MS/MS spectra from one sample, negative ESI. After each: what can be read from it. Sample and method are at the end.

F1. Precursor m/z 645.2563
above 50% of base peak: 257.1294 [C15H17N2O2-] 301.1193 [C16H17N2O4-]
5-20%: 59.0125 71.0125 122.0600 136.0758 [C6H8N4-•] 152.0107 191.0554 214.1230 [C12H14N4-•] 241.0978 [C14H13N2O2-] 242.1055 [C14H14N2O2-•] 258.1326 302.1217
below 5%: 85.0282 96.9589 101.0234 108.0206 [C4H2N3O-] 109.0290 113.0234 121.0525 153.0188 173.0448 229.0978 [C13H13N2O2-] 230.1188 343.1301 [C18H19N2O5-]
Best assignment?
C34H37N4O9-; most likely C34H38N4O9 as [M-H]-. No structure assigned. Confidence 0.85. Collision energy 27.5.

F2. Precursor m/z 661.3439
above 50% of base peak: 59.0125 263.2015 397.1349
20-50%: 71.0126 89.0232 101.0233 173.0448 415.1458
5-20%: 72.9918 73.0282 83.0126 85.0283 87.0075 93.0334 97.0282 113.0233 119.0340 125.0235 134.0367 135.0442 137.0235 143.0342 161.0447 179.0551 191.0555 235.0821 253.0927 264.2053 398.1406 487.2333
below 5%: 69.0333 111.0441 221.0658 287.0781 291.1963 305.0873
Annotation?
Ion formula C32H53O14-; adduct and structure open. Collision energy 27.5.

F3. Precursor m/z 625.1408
above 50% of base peak: 316.0223 [C15H8O8-•] 625.1407 [precursor]
20-50%: 271.0248 299.0196 317.0297
5-20%: 59.0126 109.0285 109.9997 111.0079 139.0027 151.0030 152.0107 165.9901 166.9979 178.9978 199.0392 209.1178 [C12H17O3-] 227.0338 243.0292 255.0290 270.0163 272.0314 287.0201 288.0260 300.0257
below 5%: 123.0075 137.9948 214.0265 215.0340 227.1282 231.0286 242.0222 259.0250 [C13H7O6-] 397.1364 415.1476 607.1252
What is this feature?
[M-H]- of C27H30O17; probably myricetin-3-rutinoside, CC1OC(OCC2OC(Oc3c(-c4cc(O)c(O)c(O)c4)oc4cc(O)cc(O)c4c3=O)C(O)C(O)C2O)C(O)C(O)C1O or a near isomer. Confidence 0.78. Collision energy 27.5.

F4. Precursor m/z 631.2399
above 50% of base peak: 203.1072 [C13H15O2-]
20-50%: 177.0914 [C11H13O2-] 383.1862 [C23H27O5-]
5-20%: 134.0363 148.0520 176.0104 177.0187 [C9H5O4-] 189.0918 [C12H13O2-] 193.0865 [C11H13O3-] 204.1104 384.1907 469.2227 [C27H33O7-] 587.2480
below 5%: 59.0124 135.0440 147.0441 160.0519 163.0757 175.0755
Which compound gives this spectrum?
Ion formula probably C32H39O13-. Confidence 0.82. Collision energy 27.5.

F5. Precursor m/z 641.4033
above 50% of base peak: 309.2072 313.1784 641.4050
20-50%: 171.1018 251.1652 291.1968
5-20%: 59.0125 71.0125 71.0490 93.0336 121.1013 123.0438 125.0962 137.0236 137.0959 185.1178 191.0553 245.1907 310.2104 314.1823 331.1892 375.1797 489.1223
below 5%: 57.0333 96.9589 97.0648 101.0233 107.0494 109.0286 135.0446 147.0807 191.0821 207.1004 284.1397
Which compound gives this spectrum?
Unknown. Collision energy 27.5.

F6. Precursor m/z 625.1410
above 50% of base peak: 271.0246 316.0222 [C15H8O8-•] 625.1401 [precursor]
20-50%: 255.0294 299.0191 300.0269
5-20%: 59.0124 69.9343 71.0124 109.9996 111.0074 135.0439 139.0025 151.0026 165.9896 178.9980 227.0340 227.1278 243.0294 [C13H7O5-] 259.0233 272.0310 287.0200 288.0258 301.0338 317.0266 463.1609 [C23H27O10-]
below 5%: 107.0124 123.0075 161.0592 165.0544 187.0390 191.0554 215.0351 [C12H7O4-] 270.0169 283.0244 607.1295
Which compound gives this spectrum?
[M-H]- of C27H30O17; probably myricetin-3-rutinoside, CC1OC(OCC2OC(Oc3c(-c4cc(O)c(O)c(O)c4)oc4cc(O)cc(O)c4c3=O)C(O)C(O)C2O)C(O)C(O)C1O or a near isomer. Likely class: Flavonoids. Confidence 0.76. Collision energy 27.5.

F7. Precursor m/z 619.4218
above 50% of base peak: 309.2072 [C18H29O4-] 327.2177 [C18H31O5-]
5-20%: 85.0283 171.1019 211.1333 [C12H19O3-] 229.1444 [C12H21O4-] 291.1966 [C18H27O3-] 310.2112 328.2206
below 5%: 139.1118 619.4226 [precursor]
Which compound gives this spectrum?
Ion formula probably C36H59O8-. Confidence 0.70. Collision energy 27.5.

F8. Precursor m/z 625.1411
above 50% of base peak: 271.0247 299.0197 625.1410 [precursor]
20-50%: 301.0351 [C15H9O7-] 462.0802 [C21H18O12-•] 463.0881 [C21H19O12-]
5-20%: 151.0029 243.0294 [C13H7O5-] 272.0278 300.0257 464.0913
below 5%: 75.0074 199.0403 227.0340 302.0394
What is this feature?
Tentatively q-Gal-glu, O=c1c(OC2OC(CO)C(O)C(O)C2O)c(-c2ccc(O)c(O)c2)oc2cc(OC3OC(CO)C(O)C(O)C3O)cc(O)c12 or a related isomer (C27H30O17, [M-H]-). Likely class: Flavonoids. Confidence 0.65. Collision energy 27.5.
Ranked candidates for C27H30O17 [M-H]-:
- q-Gal-glu, O=c1c(OC2OC(CO)C(O)C(O)C2O)c(-c2ccc(O)c(O)c2)oc2cc(OC3OC(CO)C(O)C(O)C3O)cc(O)c12: 0.65
- COC1OC(Oc2cc(O)c3c(=O)c(OC4OC(CO)C(O)C(O)C4O)c(-c4ccc(O)c(O)c4)oc3c2)C(O)C(O)C1O: 0.04
- not listed: 0.31

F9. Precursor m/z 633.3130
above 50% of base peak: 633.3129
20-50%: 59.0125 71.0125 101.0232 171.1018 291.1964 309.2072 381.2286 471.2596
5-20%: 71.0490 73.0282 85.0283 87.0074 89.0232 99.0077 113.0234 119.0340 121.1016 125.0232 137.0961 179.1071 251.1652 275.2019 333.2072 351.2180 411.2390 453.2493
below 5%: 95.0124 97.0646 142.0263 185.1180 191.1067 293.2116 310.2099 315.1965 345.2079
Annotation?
C30H49O14-; most likely C30H50O14 as [M-H]-. No structure assigned. Collision energy 27.5.

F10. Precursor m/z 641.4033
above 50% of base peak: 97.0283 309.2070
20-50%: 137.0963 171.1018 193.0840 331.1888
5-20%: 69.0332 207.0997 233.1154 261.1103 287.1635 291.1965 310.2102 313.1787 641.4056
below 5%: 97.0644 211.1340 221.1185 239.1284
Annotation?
No annotation. Collision energy 27.5.

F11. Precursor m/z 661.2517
above 50% of base peak: 430.1406 [C24H20N3O5-] 445.1643 [C25H23N3O5-•] 585.2358 [C32H33N4O7- (C2H4O3 lost)] 617.2613 [C33H37N4O8- (CO2 lost)] 629.2255 [C33H33N4O9- (CH4O lost)] 661.2517 [precursor]
20-50%: 412.1298 [C24H18N3O4-] 414.1461 [C24H20N3O4-] 477.1479 489.1539 [C26H23N3O7-•] 567.2249 586.2385 599.2511 [C33H35N4O7- (CH2O3 lost)]
5-20%: 59.0126 122.0598 124.0393 136.0393 356.1400 [C22H18N3O2-] 370.1185 [C19H18N2O6-•] 384.1376 [C25H20O4-•] 386.1504 [C23H20N3O3-] 390.1457 [C22H20N3O4-] 398.1568 [C17H24N3O8-] 399.1165 [C15H19N4O9-] 400.1281 400.1675 [C24H22N3O3-] 415.1513 416.1651 431.1454 444.1557 [C22H24N2O8-•] 446.1690 448.1503 [C21H24N2O9-•] 476.1846 587.2463 618.2614 630.2287
Identity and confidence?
C34H37N4O10-; most likely C34H38N4O10 as [M-H]-. No structure assigned. Confidence 0.80. Collision energy 27.5.
Ranked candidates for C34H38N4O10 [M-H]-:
- COC(=O)C1C(=O)c2c([nH]c(Cc3[nH]c(C=O)c(C)c3CCO)c2C)C1=C1N=C(C=C2C=C(C(O)CO)C(=O)N2)C(C)C1CCC(=O)O (in silico): 0.17
- not listed: 0.83

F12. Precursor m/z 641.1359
above 50% of base peak: 315.0147 317.0300 [C15H9O8-] 479.0824 [C21H19O13-] 641.1357 [precursor]
20-50%: 91.0025 99.0440 137.0234 271.0242 287.0200 316.0215 461.0721 [C21H17O12-] 478.0763 [C21H18O13-•]
5-20%: 59.0126 71.0125 72.9918 89.0232 90.0184 101.0235 109.0283 119.0337 125.0232 139.0030 143.0339 149.0229 151.0024 165.9900 175.0025 178.9973 215.0345 [C12H7O4-] 231.0293 [C12H7O5-] 243.0295 [C13H7O5-] 259.0244 [C13H7O6-] 270.0168 299.0185 462.0760 480.0865
What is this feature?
[M-H]- of C27H30O18; probably Myricetin 3,3'-digalactoside, O=c1c(OC2OC(CO)C(O)C(O)C2O)c(-c2cc(O)c(O)c(OC3OC(CO)C(O)C(O)C3O)c2)oc2cc(O)cc(O)c12 or a near isomer. Likely class: Flavonoids. Confidence 0.83. Collision energy 27.5.

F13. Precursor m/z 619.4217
above 50% of base peak: 309.2070 [C18H29O4-] 327.2176 [C18H31O5-]
20-50%: 171.1019 291.1968 [C18H27O3-]
5-20%: 85.0281 211.1333 [C12H19O3-] 229.1439 310.2109 328.2205
below 5%: 57.0331 70.0149 137.0959 139.1118 240.1363 619.4234 [precursor]
Best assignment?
Ion formula probably C36H59O8-. Confidence 0.70. Collision energy 27.5.

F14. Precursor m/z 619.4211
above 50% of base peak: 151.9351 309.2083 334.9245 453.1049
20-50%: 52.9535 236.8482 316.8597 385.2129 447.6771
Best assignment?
Ion formula C36H59O8-; adduct and structure open. Some main peaks are unassigned, so the spectrum may be mixed. Collision energy 27.5.

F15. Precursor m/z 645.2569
above 50% of base peak: 257.1294 [C15H17N2O2-] 301.1193 [C16H17N2O4-]
5-20%: 59.0126 122.0600 136.0759 214.1232 [C14H16NO-] 229.0982 [C13H13N2O2-] 241.0980 [C14H13N2O2-] 242.1057 [C14H14N2O2-•] 258.1331 302.1227
below 5%: 230.1183 343.1278
Annotation?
C34H37N4O9-; most likely C34H38N4O9 as [M-H]-. No structure assigned. Confidence 0.85. Collision energy 27.5.

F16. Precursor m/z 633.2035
above 50% of base peak: 57.0332 59.0125 99.0440
20-50%: 101.0232 161.0447 183.0657 489.1613
5-20%: 125.0232 168.0419 [C6H6N3O3-] 263.0778 531.1704 633.1982 [precursor]
below 5%: 73.0282 100.0472 109.0285 191.0555 221.0659 261.0976 303.1076
Annotation?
Ion formula probably C34H35Cl2N4O4-. Confidence 0.83. Collision energy 27.5.

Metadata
Species named by the depositors: Morus alba
Acquired on: Q Exactive
Study: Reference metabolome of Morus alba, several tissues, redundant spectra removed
